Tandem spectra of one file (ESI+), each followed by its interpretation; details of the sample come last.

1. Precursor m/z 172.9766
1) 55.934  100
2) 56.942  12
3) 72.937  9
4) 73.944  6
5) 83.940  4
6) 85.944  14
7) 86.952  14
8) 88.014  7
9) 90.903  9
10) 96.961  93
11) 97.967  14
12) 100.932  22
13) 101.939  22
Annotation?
Reads as inorganic or metal-containing ion. Elutes at 1.1 min.

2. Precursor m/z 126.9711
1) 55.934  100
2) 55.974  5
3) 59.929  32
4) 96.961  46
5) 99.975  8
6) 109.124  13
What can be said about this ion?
Best ion formula, uncertain: C3H5Cl2O+. This scan alone may not settle the call. Much of the strong signal is not assigned to this ion. Elutes at 1.1 min.

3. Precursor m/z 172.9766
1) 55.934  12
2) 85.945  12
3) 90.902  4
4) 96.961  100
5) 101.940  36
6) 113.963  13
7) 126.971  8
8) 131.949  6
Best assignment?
Reads as inorganic or metal-containing ion. Elutes at 1.1 min.

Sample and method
Organism: Aspergillus section Flavi
Mass spectrometer: Agilent Quadrupole Time-of-Flight LC/MS
Study design: Twenty-eight Aspergillus section Flavi species, one representative strain each, were grown on CYA agar and extracted to compare their secondary metabolite profiles. LC-MS/MS with molecular networking and in-house dereplication was used to map chemodiversity against taxonomy.
Material: agar culture plugs
Medium: Czapek yeast agar (CYA)
Time: 7 days
Extract: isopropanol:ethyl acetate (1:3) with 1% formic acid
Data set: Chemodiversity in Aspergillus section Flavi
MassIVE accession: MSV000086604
